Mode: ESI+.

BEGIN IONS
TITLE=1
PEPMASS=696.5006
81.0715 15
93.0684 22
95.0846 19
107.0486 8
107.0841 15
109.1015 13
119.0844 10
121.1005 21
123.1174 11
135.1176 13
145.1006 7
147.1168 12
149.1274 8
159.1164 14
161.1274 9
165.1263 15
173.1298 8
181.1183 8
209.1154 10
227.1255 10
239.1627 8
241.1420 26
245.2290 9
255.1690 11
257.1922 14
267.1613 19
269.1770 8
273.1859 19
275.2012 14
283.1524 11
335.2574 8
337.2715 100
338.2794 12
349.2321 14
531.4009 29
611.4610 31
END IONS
Fragments with one fitting formula: 165.1263 C11H17O+, 159.1164 C12H15+, 145.1006 C11H13+, 119.0844 C9H11+, 107.0841 C8H11+, 107.0486 C7H7O+, 95.0846 C7H11+, 93.0684 C7H9+. No confident formula. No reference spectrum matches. Retention 818 s.

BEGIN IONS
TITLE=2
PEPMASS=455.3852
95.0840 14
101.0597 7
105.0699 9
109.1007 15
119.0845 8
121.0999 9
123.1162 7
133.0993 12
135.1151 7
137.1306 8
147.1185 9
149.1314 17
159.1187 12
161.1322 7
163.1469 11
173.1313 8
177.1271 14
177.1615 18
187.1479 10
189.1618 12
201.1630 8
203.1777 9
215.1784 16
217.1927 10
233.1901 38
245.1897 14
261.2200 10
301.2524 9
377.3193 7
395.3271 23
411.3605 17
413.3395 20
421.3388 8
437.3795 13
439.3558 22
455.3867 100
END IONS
Best ion formula, uncertain: C31H51O2+. Confidence 0.63. Retention 818 s.
Fragment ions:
- 95.0840 C7H11+
- 101.0597 C5H9O2+
- 105.0699 C8H9+
- 109.1007 C8H13+
- 119.0845 C9H11+
- 123.1162 C9H15+
- 137.1306 C10H17+
- 163.1469 C12H19+
- 173.1313 C13H17+
- 177.1615 C13H21+
- 189.1618 C14H21+
- 201.1630 C15H21+
- 203.1777 C15H23+
- 215.1784 C16H23+
- 217.1927 C16H25+
- 261.2200 C18H29O+
- 377.3193 C28H41+ loss of C3H10O2
- 395.3271 C28H43O+ loss of C3H8O
- 411.3605 C29H47O+ loss of C2H4O
- 413.3395 C28H45O2+ loss of C3H6
- 439.3558 C30H47O2+ loss of CH4
- 455.3867 C31H51O2+ (precursor)

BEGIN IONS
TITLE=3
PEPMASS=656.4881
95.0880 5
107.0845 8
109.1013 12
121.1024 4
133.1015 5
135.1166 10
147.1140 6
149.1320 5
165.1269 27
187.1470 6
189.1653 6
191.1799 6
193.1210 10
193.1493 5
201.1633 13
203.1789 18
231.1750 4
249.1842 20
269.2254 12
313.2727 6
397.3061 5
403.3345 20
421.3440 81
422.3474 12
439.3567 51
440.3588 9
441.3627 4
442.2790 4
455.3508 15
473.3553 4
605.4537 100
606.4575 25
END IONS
Best ion formula, uncertain: C40H66NO6+. A better scan would help confirm this. Confidence 0.55. Retention 819 s.
Fragment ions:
- 107.0845 C8H11+
- 109.1013 C8H13+
- 165.1269 C11H17O+
- 187.1470 C14H19+
- 193.1210 C12H17O2+
- 201.1633 C15H21+
- 203.1789 C15H23+
- 249.1842 C16H25O2+
- 269.2254 C20H29+
- 313.2727 C19H37O3+
- 397.3061 C27H41O2+
- 403.3345 C30H43+
- 421.3440 C30H45O+
- 455.3508 C30H47O3+

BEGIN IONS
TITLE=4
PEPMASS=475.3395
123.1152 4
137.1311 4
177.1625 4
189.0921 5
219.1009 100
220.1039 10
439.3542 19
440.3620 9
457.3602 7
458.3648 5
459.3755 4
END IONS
Best ion formula, uncertain: C29H47O5+. Confidence 0.54. Retention 819 s.
Fragment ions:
- 123.1152 C9H15+
- 137.1311 C10H17+
- 177.1625 C13H21+
- 219.1009 C13H15O3+

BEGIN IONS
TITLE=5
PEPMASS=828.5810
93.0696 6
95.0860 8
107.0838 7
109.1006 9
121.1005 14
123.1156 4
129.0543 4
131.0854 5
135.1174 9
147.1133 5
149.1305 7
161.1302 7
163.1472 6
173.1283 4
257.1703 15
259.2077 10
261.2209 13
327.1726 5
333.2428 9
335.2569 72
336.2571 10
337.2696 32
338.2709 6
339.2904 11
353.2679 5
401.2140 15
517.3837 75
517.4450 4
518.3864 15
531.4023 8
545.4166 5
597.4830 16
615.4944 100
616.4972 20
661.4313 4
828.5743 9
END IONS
Fragments with one fitting formula: 163.1472 C12H19+, 109.1006 C8H13+, 107.0838 C8H11+, 93.0696 C7H9+. No confident formula. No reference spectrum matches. Retention 819 s.

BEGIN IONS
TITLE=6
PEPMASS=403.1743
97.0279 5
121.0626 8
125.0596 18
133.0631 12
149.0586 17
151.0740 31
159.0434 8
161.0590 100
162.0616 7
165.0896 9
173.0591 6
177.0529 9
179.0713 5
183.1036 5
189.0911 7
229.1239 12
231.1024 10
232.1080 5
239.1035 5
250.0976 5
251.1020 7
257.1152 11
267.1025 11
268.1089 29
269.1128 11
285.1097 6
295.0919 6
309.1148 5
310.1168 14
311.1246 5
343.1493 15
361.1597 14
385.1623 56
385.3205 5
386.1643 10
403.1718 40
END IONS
C22H27O7+; most likely C22H26O7 as [M+H]+. No structure assigned. Confidence 0.84. Retention 822 s.
Fragment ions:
- 97.0279 C5H5O2+
- 125.0596 C7H9O2+
- 133.0631 C9H9O+
- 149.0586 C9H9O2+
- 151.0740 C9H11O2+
- 159.0434 C10H7O2+
- 161.0590 C10H9O2+
- 165.0896 C10H13O2+
- 173.0591 C11H9O2+
- 177.0529 C10H9O3+
- 239.1035 C16H15O2+
- 257.1152 C16H17O3+
- 285.1097 C17H17O4+
- 310.1168 C19H18O4+•
- 311.1246 C19H19O4+ loss of C3H8O3
- 361.1597 C20H25O6+ loss of C2H2O
- 385.1623 C22H25O6+ loss of H2O
- 403.1718 C22H27O7+ (precursor)

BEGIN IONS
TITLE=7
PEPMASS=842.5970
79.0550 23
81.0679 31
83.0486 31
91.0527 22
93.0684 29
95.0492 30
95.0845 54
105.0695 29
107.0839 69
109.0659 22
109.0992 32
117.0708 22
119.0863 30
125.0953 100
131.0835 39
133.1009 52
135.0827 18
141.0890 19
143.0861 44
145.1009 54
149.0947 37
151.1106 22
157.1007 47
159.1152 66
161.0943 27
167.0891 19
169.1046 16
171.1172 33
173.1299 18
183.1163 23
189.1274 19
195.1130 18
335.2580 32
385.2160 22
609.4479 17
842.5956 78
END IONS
Fragments with one fitting formula: 159.1152 C12H15+, 157.1007 C12H13+, 145.1009 C11H13+, 125.0953 C8H13O+, 107.0839 C8H11+, 105.0695 C8H9+, 95.0845 C7H11+, 95.0492 C6H7O+, 93.0684 C7H9+, 91.0527 C7H7+, 83.0486 C5H7O+. Possible markers: 91.0527 (benzyl or tropylium). No confident formula. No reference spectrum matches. Retention 822 s.

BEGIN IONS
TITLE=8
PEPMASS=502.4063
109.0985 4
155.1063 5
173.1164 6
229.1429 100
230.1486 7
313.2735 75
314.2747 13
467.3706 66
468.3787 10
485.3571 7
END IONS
Best ion formula, uncertain: C28H56NO6+. Retention 823 s.
Fragment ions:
- 155.1063 C9H15O2+
- 173.1164 C9H17O3+
- 229.1429 C12H21O4+
- 467.3706 C28H51O5+ loss of H2O + NH3

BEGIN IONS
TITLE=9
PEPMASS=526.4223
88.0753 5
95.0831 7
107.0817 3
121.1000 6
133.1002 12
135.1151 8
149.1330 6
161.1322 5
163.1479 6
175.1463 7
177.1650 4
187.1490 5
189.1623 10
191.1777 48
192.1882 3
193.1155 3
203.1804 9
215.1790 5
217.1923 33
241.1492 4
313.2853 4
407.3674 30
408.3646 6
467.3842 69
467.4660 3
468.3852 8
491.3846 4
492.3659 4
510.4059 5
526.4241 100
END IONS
Best ion formula, uncertain: C34H56NO3+. Class: Prenol lipids. Confidence 0.81. Retention 823 s.
Fragment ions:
- 88.0753 C4H10NO+
- 175.1463 C13H19+
- 189.1623 C14H21+
- 191.1777 C14H23+
- 215.1790 C16H23+
- 217.1923 C16H25+
- 313.2853 C23H37+
- 467.3842 C32H51O2+ loss of C2H5NO
- 491.3846 C34H51O2+ loss of H2O + NH3
- 526.4241 C34H56NO3+ (precursor)

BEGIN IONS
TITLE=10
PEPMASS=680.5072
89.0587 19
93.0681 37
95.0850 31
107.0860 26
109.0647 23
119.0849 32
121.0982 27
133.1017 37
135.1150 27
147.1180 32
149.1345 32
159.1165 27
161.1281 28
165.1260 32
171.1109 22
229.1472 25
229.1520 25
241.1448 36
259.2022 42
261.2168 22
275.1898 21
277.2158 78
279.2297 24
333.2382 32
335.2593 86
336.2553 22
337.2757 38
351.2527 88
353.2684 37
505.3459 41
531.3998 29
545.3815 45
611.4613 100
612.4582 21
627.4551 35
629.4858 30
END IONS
Best ion formula, uncertain: C39H70NO8+. This ion alone may not settle the call. Confidence 0.86. Retention 824 s.
Fragment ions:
- 95.0850 C7H11+
- 109.0647 C7H9O+
- 119.0849 C9H11+
- 159.1165 C12H15+
- 165.1260 C11H17O+
- 241.1448 C16H19NO+•
- 259.2022 C18H27O+
- 279.2297 C18H31O2+
- 333.2382 C21H33O3+
- 335.2593 C24H33N+•
- 337.2757 C24H35N+•
- 351.2527 C24H33NO+•
- 353.2684 C24H35NO+•
- 505.3459 C30H49O6+
- 531.3998 C33H55O5+
- 612.4582 C38H62NO5+ loss of CH8O3
- 627.4551 C39H63O6+ loss of 2 H2O + NH3

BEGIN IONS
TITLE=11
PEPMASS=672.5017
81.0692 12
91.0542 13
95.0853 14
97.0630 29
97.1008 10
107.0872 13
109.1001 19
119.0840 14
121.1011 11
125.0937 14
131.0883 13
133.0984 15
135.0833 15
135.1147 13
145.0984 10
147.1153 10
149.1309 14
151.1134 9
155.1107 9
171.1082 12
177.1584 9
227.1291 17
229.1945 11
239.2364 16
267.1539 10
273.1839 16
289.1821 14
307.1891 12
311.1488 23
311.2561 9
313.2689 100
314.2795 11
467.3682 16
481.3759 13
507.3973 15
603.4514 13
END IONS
Best ion formula, uncertain: C37H70NO9+. A better scan would help confirm this. Some main peaks are unassigned, so the spectrum may be mixed. Retention 824 s.

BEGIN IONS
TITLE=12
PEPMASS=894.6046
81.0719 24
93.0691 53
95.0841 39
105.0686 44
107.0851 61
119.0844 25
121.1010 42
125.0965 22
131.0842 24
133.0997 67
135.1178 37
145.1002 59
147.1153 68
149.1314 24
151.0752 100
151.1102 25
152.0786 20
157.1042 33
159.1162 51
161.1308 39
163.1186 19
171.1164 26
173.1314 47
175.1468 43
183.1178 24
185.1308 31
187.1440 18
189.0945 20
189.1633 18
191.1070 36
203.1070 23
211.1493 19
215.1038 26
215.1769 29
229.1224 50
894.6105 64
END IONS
Fragments with one fitting formula: 173.1314 C13H17+, 171.1164 C13H15+, 159.1162 C12H15+, 145.1002 C11H13+, 131.0842 C10H11+, 119.0844 C9H11+, 107.0851 C8H11+, 105.0686 C8H9+, 95.0841 C7H11+, 93.0691 C7H9+. No confident formula. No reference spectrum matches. Retention 825 s.

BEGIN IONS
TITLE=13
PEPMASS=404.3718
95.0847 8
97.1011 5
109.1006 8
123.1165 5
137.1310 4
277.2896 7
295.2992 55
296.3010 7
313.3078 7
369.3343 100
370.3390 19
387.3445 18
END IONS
A weak lead: MG 20:0, C23H46O4, [M+NH4]+. Confidence 0.50. Retention 827 s.
Fragment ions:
- 95.0847 C7H11+
- 97.1011 C7H13+
- 109.1006 C8H13+
- 123.1165 C9H15+
- 137.1310 C10H17+
- 313.3078 C20H41O2+ loss of C3H9NO2
- 369.3343 C23H45O3+ loss of H2O + NH3
- 387.3445 C23H47O4+ loss of NH3

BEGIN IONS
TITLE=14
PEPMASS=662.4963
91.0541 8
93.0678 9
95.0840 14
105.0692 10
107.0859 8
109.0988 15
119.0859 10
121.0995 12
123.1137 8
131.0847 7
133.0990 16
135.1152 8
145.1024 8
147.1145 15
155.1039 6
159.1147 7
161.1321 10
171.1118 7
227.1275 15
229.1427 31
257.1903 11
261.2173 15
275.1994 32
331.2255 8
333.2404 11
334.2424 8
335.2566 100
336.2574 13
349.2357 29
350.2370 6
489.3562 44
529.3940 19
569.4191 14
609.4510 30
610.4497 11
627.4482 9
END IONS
Best ion formula, uncertain: C39H68NO7+. Retention 827 s.
Fragment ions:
- 91.0541 C7H7+
- 95.0840 C7H11+
- 105.0692 C8H9+
- 131.0847 C10H11+
- 159.1147 C12H15+
- 227.1275 C15H17NO+•
- 229.1427 C12H21O4+
- 275.1994 C18H27O2+
- 331.2255 C21H31O3+
- 333.2404 C21H33O3+
- 335.2566 C21H35O3+
- 349.2357 C21H33O4+
- 489.3562 C30H49O5+

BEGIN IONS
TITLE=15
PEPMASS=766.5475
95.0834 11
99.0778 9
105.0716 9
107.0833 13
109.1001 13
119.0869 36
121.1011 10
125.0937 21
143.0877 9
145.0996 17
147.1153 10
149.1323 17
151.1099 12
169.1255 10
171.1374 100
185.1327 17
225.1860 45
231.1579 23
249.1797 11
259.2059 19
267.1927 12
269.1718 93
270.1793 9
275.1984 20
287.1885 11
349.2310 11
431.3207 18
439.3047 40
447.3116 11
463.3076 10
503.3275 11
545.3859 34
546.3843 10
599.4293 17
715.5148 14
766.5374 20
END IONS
Fragments with one fitting formula: 171.1374 C10H19O2+, 145.0996 C11H13+, 109.1001 C8H13+. No confident formula. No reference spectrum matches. Retention 832 s.

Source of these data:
Species: Euphorbia lagascae
Instrument: maXis
Study design: Pooled ethyl acetate extracts of 43 Euphorbia species from a botanical garden greenhouse were profiled by LC-MS/MS to compare specialized metabolite diversity across species and subgeneric clades. The design is a species survey with one pooled extract per species.
Sample: setting: botanical garden greenhouse; method: LC-MS/MS reverse phase C18, ESI positive, qTOF maXis II; extract: ethyl acetate then acetonitrile; material: whole plant, pooled specimens
Project: Metabolomic profiles of 43 Euphorbia species
